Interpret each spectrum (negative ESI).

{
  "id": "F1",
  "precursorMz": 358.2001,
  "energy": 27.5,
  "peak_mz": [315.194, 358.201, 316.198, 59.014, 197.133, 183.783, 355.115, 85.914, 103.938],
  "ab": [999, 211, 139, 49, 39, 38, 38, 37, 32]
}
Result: Losses from the precursor: HNCO to 315.194. Ranked ion formulas (unconfirmed): C14H33NO7P- 0.23. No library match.

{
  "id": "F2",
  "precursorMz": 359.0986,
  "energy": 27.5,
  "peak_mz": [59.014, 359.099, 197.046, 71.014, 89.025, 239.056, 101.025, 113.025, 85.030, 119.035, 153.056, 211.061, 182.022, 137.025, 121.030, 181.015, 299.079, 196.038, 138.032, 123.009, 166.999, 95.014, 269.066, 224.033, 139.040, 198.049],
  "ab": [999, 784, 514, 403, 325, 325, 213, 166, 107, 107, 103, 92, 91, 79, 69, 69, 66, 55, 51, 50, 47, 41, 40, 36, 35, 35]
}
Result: [M-H]- of C15H20O10; a weak lead is COc1cc(C(=O)OCC2OC(O)C(O)C(O)C2O)cc(OC)c1O or something close to it. (p = 0.64).
Ranked candidates for C15H20O10 [M-H]-: 64% COc1cc(C(=O)OCC2OC(O)C(O)C(O)C2O)cc(OC)c1O | 36% something else
Annotated peaks: 59.014 = C2H3O2- | 71.014 = C3H3O2- | 85.030 = C4H5O2- | 89.025 = C3H5O3- | 95.014 = C5H3O2- | 101.025 = C4H5O3- | 113.025 = C5H5O3- | 119.035 = C4H7O4- | 121.030 = C7H5O2- | 137.025 = C7H5O3- | 153.056 = C8H9O3- | 181.015 = C8H5O5- (loss of C7H14O5) | 197.046 = C9H9O5- (loss of C6H10O5) | 211.061 = C10H11O5- (loss of C5H8O5) | 239.056 = C11H11O6- (loss of C4H8O4) | 269.066 = C12H13O7- (loss of C3H6O3) | 359.099 = precursor

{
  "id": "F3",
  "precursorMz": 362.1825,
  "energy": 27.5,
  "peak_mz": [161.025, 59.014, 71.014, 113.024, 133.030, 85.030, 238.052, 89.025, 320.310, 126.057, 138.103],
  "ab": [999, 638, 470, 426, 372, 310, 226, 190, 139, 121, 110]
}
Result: By mass alone: 138.103 C7H12N3-, 126.057 C6H8NO2-, 113.024 C5H5O3-, 89.025 C3H5O3-, 85.030 C4H5O2-, 71.014 C3H3O2-, 59.014 C2H3O2-. Formula: undetermined. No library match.

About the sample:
Organism listed for the study: Leonurus japonicus
Mass spectrometer: Q Exactive
Data set: Reference metabolome of Leonurus japonicus, several tissues, redundant spectra removed
